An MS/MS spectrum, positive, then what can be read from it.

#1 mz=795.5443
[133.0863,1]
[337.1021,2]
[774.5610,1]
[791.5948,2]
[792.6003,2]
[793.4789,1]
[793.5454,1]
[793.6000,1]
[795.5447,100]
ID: Ion formula probably C39H80NaO14+. Another ion of the same compound would help confirm this. Eluted at 387 s.

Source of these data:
Source: Homo sapiens
Acquired on: maXis
Study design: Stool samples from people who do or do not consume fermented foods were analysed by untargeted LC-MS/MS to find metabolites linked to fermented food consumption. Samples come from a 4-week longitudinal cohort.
Material: feces
Data set: Danone fermentation study
